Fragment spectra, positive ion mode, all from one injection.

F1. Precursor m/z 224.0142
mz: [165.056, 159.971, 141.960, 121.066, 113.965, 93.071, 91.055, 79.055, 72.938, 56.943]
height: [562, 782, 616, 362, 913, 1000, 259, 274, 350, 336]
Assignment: Reads as inorganic or metal-containing ion. Estimated probability 0.80. RT 7.5 min.

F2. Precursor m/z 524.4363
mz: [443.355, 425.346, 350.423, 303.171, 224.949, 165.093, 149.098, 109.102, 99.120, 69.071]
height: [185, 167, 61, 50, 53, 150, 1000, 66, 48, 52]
assignment: ["C29H47O3+ (C2H11NO2 lost)", "C29H45O2+ (C2H13NO3 lost)", null, null, null, "C10H13O2+", "C10H13O+", "C8H13+", null, "C5H9+"]
Assignment: Composition C31H58NO5+; not identified further. A better scan would help confirm this. Estimated probability 0.90. RT 7.5 min.

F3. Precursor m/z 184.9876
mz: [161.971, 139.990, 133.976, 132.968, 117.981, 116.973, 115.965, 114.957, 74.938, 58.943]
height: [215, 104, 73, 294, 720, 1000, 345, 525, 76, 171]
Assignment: Reads as inorganic or metal-containing ion. Estimated probability 0.80. RT 7.5 min.

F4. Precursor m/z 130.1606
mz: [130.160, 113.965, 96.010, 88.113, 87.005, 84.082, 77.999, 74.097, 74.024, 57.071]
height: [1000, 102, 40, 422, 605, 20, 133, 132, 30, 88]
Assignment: Composition C8H20N+; not identified further. A better scan would help confirm this. RT 7.5 min.

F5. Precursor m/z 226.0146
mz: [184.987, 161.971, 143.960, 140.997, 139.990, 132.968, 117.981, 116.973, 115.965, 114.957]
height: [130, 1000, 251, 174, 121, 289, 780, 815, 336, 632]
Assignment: Reads as inorganic or metal-containing ion. Estimated probability 0.80. RT 7.5 min.

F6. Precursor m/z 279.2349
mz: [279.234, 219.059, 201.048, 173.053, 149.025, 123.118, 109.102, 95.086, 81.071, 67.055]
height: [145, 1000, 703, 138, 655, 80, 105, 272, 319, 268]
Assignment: Composition C18H31O2+; not identified further. RT 7.5 min.

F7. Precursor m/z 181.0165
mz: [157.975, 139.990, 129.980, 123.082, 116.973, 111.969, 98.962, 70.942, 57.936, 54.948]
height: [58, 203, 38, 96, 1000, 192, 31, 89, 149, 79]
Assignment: Reads as inorganic or metal-containing ion. Estimated probability 0.80. RT 7.5 min.

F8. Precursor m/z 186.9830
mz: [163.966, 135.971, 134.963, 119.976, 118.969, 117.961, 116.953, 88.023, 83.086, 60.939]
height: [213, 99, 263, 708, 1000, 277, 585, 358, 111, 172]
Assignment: Reads as inorganic or metal-containing ion. Estimated probability 0.80. RT 7.5 min.

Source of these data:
Organism: Mus musculus
Mass spectrometer: Q Exactive
Dataset: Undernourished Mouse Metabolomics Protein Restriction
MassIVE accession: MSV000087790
